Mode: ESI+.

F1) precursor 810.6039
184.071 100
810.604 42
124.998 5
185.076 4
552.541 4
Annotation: Best ion formula, uncertain: C44H86NNaO8P+. This ion alone may not settle the call. tR 9.4 min.

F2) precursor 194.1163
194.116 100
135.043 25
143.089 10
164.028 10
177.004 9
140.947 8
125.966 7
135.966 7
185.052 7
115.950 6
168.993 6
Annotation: The ion is C11H16NO2+. A better scan would help confirm this. tR 9.4 min.

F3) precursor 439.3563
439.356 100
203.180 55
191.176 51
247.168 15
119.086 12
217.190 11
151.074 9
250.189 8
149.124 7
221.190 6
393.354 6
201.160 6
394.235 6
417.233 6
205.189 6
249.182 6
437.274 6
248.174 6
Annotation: The ion is C30H47O2+. tR 9.4 min.

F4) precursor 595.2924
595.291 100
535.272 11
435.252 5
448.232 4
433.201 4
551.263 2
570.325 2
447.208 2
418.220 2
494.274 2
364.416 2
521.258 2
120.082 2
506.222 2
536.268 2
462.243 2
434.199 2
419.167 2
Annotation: Best ion formula, uncertain: C35H39N4O5+. A better scan would help confirm this. tR 9.5 min.
Assigned peaks: m/z 595.291 C35H39N4O5+ precursor; m/z 551.263 C33H35N4O4+; m/z 535.272 C33H35N4O3+; m/z 521.258 C32H33N4O3+; m/z 506.222 C35H28N3O+; m/z 494.274 C33H36NO3+; m/z 447.208 C30H27N2O2+; m/z 120.082 C8H10N+

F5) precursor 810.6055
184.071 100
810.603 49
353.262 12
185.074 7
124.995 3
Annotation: Best ion formula, uncertain: C44H86NNaO8P+. This ion alone may not settle the call. tR 9.5 min.

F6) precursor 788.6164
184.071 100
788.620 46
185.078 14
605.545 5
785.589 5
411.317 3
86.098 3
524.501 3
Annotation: The ion is C44H87NO8P+. tR 9.5 min.

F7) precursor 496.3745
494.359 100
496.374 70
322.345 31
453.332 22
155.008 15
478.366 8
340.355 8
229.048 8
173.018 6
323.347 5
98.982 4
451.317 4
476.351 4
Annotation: The ion is C25H55NO6P+. tR 9.6 min.

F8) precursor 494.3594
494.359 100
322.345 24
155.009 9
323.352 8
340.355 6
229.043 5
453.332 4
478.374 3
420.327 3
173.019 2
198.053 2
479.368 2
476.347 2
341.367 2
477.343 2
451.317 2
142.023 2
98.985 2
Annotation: Ion C25H53NO6P+, likely [M+H]+ of C25H52NO6P; structure open. tR 9.6 min.
Assigned peaks: m/z 494.359 C25H53NO6P+ precursor; m/z 476.347 C25H51NO5P+; m/z 453.332 C23H50O6P+; m/z 451.317 C23H48O6P+; m/z 420.327 C22H47NO4P+; m/z 340.355 C22H46NO+; m/z 322.345 C22H44N+; m/z 173.019 C3H10O6P+; m/z 98.985 H4O4P+

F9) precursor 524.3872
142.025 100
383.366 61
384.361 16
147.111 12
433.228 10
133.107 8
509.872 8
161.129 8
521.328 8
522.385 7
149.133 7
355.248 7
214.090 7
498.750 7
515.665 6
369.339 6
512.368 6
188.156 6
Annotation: Best ion formula, uncertain: C30H55NO4P+. tR 9.6 min.
Assigned peaks: m/z 384.361 C27H46N+; m/z 383.366 C28H47+; m/z 149.133 C11H17+; m/z 142.025 C2H9NO4P+

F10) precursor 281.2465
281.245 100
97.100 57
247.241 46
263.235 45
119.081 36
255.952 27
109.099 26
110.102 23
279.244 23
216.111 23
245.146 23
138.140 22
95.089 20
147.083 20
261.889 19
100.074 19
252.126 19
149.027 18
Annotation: Best ion formula, uncertain: C18H33O2+. Some main peaks are unassigned, so the spectrum may be mixed. tR 9.6 min.

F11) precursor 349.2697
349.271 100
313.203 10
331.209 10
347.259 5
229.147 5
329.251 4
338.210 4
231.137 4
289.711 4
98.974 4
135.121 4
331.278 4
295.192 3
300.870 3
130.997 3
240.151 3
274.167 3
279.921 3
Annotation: Best ion formula, uncertain: C20H38NaO3+. This ion alone may not settle the call. tR 9.6 min.

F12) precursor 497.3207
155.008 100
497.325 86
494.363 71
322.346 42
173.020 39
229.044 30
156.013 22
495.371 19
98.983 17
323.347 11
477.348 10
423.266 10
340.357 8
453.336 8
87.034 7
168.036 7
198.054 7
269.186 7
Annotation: The ion is C24H50O8P+. tR 9.6 min.

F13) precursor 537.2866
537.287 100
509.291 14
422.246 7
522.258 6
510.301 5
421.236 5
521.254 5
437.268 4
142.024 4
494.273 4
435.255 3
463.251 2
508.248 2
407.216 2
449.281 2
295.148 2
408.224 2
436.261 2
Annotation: Ion C33H37N4O3+, likely [M+H]+ of C33H36N4O3; structure open. Likely class: Tetrapyrroles and derivatives. tR 9.6 min.
Assigned peaks: m/z 537.287 C33H37N4O3+ precursor; m/z 521.254 C32H33N4O3+; m/z 509.291 C32H37N4O2+; m/z 463.251 C30H31N4O+; m/z 437.268 C29H33N4+; m/z 435.255 C29H31N4+; m/z 408.224 C24H30N3O3+; m/z 407.216 C28H27N2O+; m/z 295.148 C23H19+; m/z 142.024 C4H4N3O3+

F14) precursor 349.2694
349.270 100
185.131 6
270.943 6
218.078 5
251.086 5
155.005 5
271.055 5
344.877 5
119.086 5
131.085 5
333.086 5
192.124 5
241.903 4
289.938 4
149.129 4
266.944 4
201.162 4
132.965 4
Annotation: The ion is C20H38NaO3+. This ion alone may not settle the call. tR 9.7 min.

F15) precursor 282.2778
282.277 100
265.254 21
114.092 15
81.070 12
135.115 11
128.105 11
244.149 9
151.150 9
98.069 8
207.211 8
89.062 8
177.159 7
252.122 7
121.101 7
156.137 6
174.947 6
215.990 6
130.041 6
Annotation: Best ion formula, uncertain: C18H36NO+. tR 9.7 min.

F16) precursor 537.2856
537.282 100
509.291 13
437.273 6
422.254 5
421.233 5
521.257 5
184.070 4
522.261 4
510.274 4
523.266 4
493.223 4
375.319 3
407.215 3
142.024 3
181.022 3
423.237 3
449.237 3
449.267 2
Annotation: Mass differences fit HCN to 510.274, CO to 509.291. tR 9.7 min.

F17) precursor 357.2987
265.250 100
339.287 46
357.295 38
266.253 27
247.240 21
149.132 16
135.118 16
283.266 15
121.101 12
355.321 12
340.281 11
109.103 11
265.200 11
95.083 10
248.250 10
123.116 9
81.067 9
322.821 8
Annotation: A weak lead: MG 18:1, C21H40O4, [M+H]+. tR 9.7 min.
Assigned peaks: m/z 339.287 C21H39O3+; m/z 265.250 C18H33O+; m/z 247.240 C18H31+; m/z 149.132 C11H17+; m/z 135.118 C10H15+; m/z 123.116 C9H15+; m/z 121.101 C9H13+

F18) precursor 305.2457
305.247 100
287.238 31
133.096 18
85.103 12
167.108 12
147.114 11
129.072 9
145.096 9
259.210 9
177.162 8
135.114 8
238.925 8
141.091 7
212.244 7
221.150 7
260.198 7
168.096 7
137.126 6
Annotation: Best ion formula, uncertain: C20H33O2+. tR 9.7 min.

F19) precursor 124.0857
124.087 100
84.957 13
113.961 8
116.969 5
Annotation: Best ion formula, uncertain: C6H10N3+. A better scan would help confirm this. tR 9.8 min.

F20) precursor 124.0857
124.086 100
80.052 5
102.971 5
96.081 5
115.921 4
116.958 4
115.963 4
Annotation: The ion is C6H10N3+. A better scan would help confirm this. tR 9.8 min.

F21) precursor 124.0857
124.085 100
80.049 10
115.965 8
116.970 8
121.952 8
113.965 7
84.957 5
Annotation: The ion is C6H10N3+. A better scan would help confirm this. tR 9.8 min.

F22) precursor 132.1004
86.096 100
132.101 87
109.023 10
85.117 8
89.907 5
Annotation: [M+H]+ of C6H13NO2; a weak lead is Leucine, CC(C)CC(N)C(=O)O or something close to it. Likely class: Carboxylic acids and derivatives. A better scan would help confirm this. tR 9.8 min.
Ranked candidates for C6H13NO2 [M+H]+: Leucine, CC(C)CC(N)C(=O)O 0.52; Isoleucine, CCC(C)C(N)C(=O)O 0.04; other 0.44
Assigned peaks: m/z 132.101 C6H14NO2+ precursor; m/z 86.096 C5H12N+

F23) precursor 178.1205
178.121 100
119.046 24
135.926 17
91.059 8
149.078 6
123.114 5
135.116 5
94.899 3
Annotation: Best ion formula, uncertain: C11H16NO+. A better scan would help confirm this. tR 9.8 min.

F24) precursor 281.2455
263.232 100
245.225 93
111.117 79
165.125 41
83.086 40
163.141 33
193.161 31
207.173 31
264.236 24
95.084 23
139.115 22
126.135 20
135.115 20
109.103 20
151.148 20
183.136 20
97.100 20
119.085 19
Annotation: Best ion formula, uncertain: C18H33O2+. tR 9.8 min.

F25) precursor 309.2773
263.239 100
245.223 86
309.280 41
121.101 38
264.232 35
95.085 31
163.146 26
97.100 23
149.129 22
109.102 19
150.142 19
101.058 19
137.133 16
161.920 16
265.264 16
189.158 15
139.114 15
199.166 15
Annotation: Likely the lipid FA 18:2 ethyl ester (C20H36O2, [M+H]+). tR 9.8 min.

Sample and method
Sample origin: Mus musculus
MS platform: maXis
Study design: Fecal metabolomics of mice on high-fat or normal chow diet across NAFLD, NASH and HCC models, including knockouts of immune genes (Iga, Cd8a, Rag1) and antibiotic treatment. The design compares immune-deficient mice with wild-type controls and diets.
Antibiotics: none
Material: feces
Strain: C57Bl/6
Genotype: wild type
Health: NASH,lean, adenomas
Method: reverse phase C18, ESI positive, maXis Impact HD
Extract: ethanol-water (9:1)
Time: 11 months
Treatment: normal chow diet
Title: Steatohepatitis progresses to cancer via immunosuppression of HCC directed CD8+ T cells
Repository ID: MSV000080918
